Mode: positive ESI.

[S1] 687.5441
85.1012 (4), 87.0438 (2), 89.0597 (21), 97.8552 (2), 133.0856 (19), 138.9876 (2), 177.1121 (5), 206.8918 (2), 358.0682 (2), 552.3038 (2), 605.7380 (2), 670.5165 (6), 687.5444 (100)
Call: [M+NH4]+ of C35H72O11; a weak lead is CCCCCCCCCCCCCCCOCCOCCOCCOCCOCCOCCOCCOCCOCCOCCO or something close to it. The selected precursor is its M+1 isotope peak. Estimated probability 0.57. It comes off at 5.2 min. Energy setting: 21.

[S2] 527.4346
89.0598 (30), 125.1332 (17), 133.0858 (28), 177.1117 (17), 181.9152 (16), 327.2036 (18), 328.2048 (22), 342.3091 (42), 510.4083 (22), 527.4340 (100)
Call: Ion formula probably C27H60NO8+. The selected precursor is its M+1 isotope peak. It comes off at 4.8 min. Energy setting: 21.

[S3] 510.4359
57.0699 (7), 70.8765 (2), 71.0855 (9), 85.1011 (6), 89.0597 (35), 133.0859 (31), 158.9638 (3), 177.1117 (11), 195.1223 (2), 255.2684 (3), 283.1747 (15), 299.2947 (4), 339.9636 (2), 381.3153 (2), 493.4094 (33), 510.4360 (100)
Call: [M+NH4]+ of C27H56O7; a weak lead is CCCCCCCCCCCCCCCOCCOCCOCCOCCOCCOCCO or something close to it. Class: Organooxygen compounds. Estimated probability 0.57. It comes off at 5.3 min. Energy setting: 21.
Chance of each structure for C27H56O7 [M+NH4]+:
CCCCCCCCCCCCCCCOCCOCCOCCOCCOCCOCCO: 0.57
other: 0.43
Fragment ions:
57.0699: C4H9+
71.0855: C5H11+
85.1011: C6H13+
195.1223: C8H19O5+
255.2684: C17H35O+
283.1747: C12H27O7+
493.4094: C27H57O7+ loss of NH3
510.4360: C27H60NO7+ precursor

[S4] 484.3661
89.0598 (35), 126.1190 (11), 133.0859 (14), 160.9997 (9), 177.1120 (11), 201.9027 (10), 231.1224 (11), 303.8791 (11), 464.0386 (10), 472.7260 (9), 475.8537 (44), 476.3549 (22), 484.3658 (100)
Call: No confident formula. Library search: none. It comes off at 5.0 min. Energy setting: 21.

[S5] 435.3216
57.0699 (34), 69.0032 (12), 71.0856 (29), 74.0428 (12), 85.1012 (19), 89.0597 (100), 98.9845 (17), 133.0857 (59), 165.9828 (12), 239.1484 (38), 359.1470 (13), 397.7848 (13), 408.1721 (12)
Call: No confident formula. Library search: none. It comes off at 5.1 min. Energy setting: 21.

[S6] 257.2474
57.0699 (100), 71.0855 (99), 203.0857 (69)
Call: Ion C16H33O2+, likely [M+H]+ of C16H32O2; structure open. Estimated probability 0.78. The spectrum may be mixed. It comes off at 5.2 min. Energy setting: 21.
Chance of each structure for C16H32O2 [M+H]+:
Butyl laurate, CCCCCCCCCCCC(=O)OCCCC: 0.37
Methyl pentadecanoate, CCCCCCCCCCCCCCC(=O)OC: 0.10
Palmitic acid, CCCCCCCCCCCCCCCC(=O)O: 0.06
other: 0.47
Fragment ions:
57.0699: C4H9+
71.0855: C5H11+

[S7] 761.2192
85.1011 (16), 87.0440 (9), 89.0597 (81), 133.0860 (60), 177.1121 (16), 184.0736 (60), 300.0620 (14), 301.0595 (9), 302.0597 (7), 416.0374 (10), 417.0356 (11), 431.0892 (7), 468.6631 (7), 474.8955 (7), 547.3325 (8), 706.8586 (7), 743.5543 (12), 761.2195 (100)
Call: No confident formula. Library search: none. The spectrum may be mixed. It comes off at 4.9 min. Energy setting: 21.

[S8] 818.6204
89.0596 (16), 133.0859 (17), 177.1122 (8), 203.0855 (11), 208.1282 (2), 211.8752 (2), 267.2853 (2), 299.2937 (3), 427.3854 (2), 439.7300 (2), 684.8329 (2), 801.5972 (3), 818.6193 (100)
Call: Ion formula probably C41H88NO14+. Estimated probability 0.51. It comes off at 5.1 min. Energy setting: 21.
Chance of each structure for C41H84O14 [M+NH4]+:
CCCCCCCCCCCCCCCOCCOCCOCCOCCOCCOCCOCCOCCOCCOCCOCCOCCOCCO: 0.16
other: 0.84
Fragment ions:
89.0596: C4H9O2+
133.0859: C6H13O3+
177.1122: C8H17O4+
203.0855: C16H11+
299.2937: C19H39O2+
818.6193: C41H88NO14+ precursor

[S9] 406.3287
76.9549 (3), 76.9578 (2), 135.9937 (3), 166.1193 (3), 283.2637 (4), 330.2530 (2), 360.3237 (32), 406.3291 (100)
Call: Ion formula probably C23H45NNaO3+. This scan alone may not settle the call. Estimated probability 0.70. It comes off at 5.2 min. Energy setting: 21.
Fragment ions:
166.1193: C8H17NNaO+
283.2637: C18H35O2+
360.3237: C22H43NNaO+ loss of CH2O2
406.3291: C23H45NNaO3+ precursor

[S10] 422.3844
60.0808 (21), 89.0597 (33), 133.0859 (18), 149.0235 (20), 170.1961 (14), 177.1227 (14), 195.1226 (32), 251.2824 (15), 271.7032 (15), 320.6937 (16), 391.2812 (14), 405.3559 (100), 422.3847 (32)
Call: Ion formula probably C23H52NO5+. It comes off at 5.5 min. Energy setting: 21.

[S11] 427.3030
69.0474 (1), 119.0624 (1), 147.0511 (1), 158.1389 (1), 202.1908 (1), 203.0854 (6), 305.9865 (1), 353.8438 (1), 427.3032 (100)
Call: No confident formula. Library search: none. It comes off at 5.0 min. Energy setting: 21.

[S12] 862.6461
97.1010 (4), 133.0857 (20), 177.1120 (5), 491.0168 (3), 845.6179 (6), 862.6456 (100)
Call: Likely CCCCCCCCCCCCCCCOCCOCCOCCOCCOCCOCCOCCOCCOCCOCCOCCOCCOCCOCCO or a close isomer (C43H88O15, [M+NH4]+). Estimated probability 0.70. It comes off at 5.0 min. Energy setting: 21.
Chance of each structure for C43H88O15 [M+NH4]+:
CCCCCCCCCCCCCCCOCCOCCOCCOCCOCCOCCOCCOCCOCCOCCOCCOCCOCCOCCO: 0.70
other: 0.30
Fragment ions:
97.1010: C7H13+
133.0857: C6H13O3+
177.1120: C8H17O4+
845.6179: C43H89O15+ loss of NH3
862.6456: C43H92NO15+ precursor

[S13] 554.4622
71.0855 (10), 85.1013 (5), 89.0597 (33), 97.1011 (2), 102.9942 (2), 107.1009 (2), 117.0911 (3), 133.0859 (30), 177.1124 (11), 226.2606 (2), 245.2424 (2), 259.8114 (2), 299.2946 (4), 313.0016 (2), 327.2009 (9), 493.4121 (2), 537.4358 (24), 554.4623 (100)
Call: [M+NH4]+ of C29H60O8; a weak lead is CCCCCCCCCCCCCCCOCCOCCOCCOCCOCCOCCOCCO or something close to it. Estimated probability 0.61. It comes off at 5.3 min. Energy setting: 21.
Chance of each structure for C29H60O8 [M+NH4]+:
CCCCCCCCCCCCCCCOCCOCCOCCOCCOCCOCCOCCO: 0.61
other: 0.39
Fragment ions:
71.0855: C5H11+
85.1013: C6H13+
97.1011: C7H13+
117.0911: C6H13O2+
299.2946: C19H39O2+
327.2009: C14H31O8+
537.4358: C29H61O8+ loss of NH3
554.4623: C29H64NO8+ precursor

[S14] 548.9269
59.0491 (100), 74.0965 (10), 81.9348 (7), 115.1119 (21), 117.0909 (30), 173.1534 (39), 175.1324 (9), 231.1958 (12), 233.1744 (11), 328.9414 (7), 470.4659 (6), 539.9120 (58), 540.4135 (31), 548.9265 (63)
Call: No confident formula. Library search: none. The spectrum may be mixed. It comes off at 5.3 min. Energy setting: 21.

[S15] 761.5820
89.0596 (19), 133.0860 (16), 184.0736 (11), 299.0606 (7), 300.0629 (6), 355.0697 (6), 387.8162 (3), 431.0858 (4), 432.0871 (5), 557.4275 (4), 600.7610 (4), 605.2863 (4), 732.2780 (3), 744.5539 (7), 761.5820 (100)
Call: Neutral losses: NH3 to 744.5539. No confident formula. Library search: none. It comes off at 4.9 min. Energy setting: 21.

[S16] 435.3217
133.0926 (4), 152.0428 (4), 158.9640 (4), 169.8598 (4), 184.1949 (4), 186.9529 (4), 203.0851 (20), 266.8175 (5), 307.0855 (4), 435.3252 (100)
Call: Ranked ion formulas (unconfirmed): C25H43N2O4+, score 0.18. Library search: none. It comes off at 5.6 min. Energy setting: 21.

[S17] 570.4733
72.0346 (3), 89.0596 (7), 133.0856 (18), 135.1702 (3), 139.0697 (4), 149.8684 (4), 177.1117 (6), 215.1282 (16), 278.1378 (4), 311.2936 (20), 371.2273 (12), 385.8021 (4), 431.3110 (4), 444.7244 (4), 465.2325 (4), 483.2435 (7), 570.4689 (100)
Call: No confident formula. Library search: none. The spectrum may be mixed. It comes off at 5.0 min. Energy setting: 21.

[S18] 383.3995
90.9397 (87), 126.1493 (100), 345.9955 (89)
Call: Ion formula probably C24H51N2O+. Another ion of the same compound would help confirm this. Some main peaks are unassigned, so the spectrum may be mixed. It comes off at 5.3 min. Energy setting: 21.

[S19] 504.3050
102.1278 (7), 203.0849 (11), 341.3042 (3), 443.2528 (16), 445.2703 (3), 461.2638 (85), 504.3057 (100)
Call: Tentatively the lipid LPE 18:0 (C23H48NO7P, [M+Na]+). This scan alone may not settle the call. Estimated probability 0.67. It comes off at 5.1 min. Energy setting: 21.
Fragment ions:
102.1278: C6H16N+
443.2528: C21H41NaO6P+ loss of C2H7NO
461.2638: C21H43NaO7P+ loss of C2H5N
504.3057: C23H48NNaO7P+ precursor

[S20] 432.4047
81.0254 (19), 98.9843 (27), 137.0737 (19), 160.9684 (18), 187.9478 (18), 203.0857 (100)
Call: Ranked ion formulas (unconfirmed): C25H54NO4+, score 0.19. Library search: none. It comes off at 5.2 min. Energy setting: 21.

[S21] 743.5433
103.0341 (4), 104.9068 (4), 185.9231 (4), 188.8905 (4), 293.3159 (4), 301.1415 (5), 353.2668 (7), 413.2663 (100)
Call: Ranked ion formulas (unconfirmed): C43H76NaO8+, score 0.52. If right, neutral C43H76O8, [M+Na]+. Assuming C43H76NaO8+: fragments: 413.2663 C24H38NaO4+, 353.2668 C19H38NaO4+, 301.1415 C16H22NaO4+. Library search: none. It comes off at 5.2 min. Energy setting: 21.

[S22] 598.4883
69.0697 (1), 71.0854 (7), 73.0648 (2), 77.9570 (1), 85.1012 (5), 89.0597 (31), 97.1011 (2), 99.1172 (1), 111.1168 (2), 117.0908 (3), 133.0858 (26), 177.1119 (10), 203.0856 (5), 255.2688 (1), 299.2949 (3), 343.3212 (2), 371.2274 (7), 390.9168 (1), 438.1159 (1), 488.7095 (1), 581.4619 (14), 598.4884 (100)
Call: [M+NH4]+ of C31H64O9; a weak lead is CCCCCCCCCCCCCCCOCCOCCOCCOCCOCCOCCOCCOCCO or something close to it. Class: Organooxygen compounds. Estimated probability 0.65. It comes off at 5.2 min. Energy setting: 21.
Chance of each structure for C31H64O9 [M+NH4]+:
CCCCCCCCCCCCCCCOCCOCCOCCOCCOCCOCCOCCOCCO: 0.65
other: 0.35
Fragment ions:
71.0854: C5H11+
73.0648: C4H9O+
85.1012: C6H13+
97.1011: C7H13+
111.1168: C8H15+
117.0908: C6H13O2+
255.2688: C17H35O+
299.2949: C19H39O2+
371.2274: C16H35O9+
581.4619: C31H65O9+ loss of NH3
598.4884: C31H68NO9+ precursor

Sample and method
Species: Homo sapiens; human cytomegalovirus
MS platform: Thermo Orbitrap Exploris 240
Sample: material: cultured primary fibroblast cells; treatment: HCMV infection with vehicle (water); time: 72 hours post infection; method: positive mode, reversed phase C18; strain: primary human foreskin fibroblasts (HFF); sample source: Primary human fibroblast cells (HFF)
Title: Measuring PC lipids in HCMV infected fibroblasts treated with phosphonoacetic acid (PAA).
